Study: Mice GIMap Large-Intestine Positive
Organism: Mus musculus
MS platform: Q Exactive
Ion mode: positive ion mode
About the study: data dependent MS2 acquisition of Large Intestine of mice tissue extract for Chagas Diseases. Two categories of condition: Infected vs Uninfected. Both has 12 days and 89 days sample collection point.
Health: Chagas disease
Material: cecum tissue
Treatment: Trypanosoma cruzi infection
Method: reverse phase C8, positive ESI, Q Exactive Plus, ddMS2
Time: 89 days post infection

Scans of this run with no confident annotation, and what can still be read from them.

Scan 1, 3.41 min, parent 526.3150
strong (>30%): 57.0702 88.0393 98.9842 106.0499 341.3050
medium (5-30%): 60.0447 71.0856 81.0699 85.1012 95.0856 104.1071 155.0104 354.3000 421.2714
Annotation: A weak lead: LPS 18:0, C24H48NO9P, [M+H]+.
Annotated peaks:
m/z 421.2714 C21H42O6P+
m/z 354.3000 C21H40NO3+
m/z 341.3050 C21H41O3+
m/z 155.0104 C3H8O5P+
m/z 106.0499 C3H8NO3+
m/z 104.1071 C5H14NO+
m/z 98.9842 H4O4P+
m/z 95.0856 C7H11+
m/z 88.0393 C3H6NO2+
m/z 85.1012 C6H13+
m/z 81.0699 C6H9+
m/z 71.0856 C5H11+
m/z 60.0447 C2H6NO+
m/z 57.0702 C4H9+

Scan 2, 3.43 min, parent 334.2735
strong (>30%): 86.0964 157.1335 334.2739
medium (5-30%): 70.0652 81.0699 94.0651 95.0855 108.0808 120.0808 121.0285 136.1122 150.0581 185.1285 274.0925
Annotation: Ion formula probably C21H36NO2+.
Annotated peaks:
m/z 334.2739 C21H36NO2+ (precursor)
m/z 136.1122 C9H14N+
m/z 121.0285 C7H5O2+
m/z 120.0808 C8H10N+
m/z 108.0808 C7H10N+
m/z 95.0855 C7H11+
m/z 94.0651 C6H8N+
m/z 86.0964 C5H12N+
m/z 81.0699 C6H9+
m/z 70.0652 C4H8N+

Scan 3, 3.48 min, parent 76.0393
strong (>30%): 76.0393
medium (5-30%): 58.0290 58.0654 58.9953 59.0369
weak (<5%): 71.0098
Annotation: Likely formula C2H5NO2 ([M+H]+, ion C2H6NO2+).
Annotated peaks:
m/z 76.0393 C2H6NO2+ (precursor)
m/z 58.0290 C2H4NO+ (loss of H2O)
Candidates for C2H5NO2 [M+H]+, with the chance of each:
aci-nitroethane, CC=[N+]([O-])O 0.22
Acetohydroxamic acid, CC(=O)NO 0.11
N-hydroxy-N-methylformamide, CN(O)C=O 0.04
N-methoxymethanimine oxide, C=[N+]([O-])OC 0.03
not listed 0.60
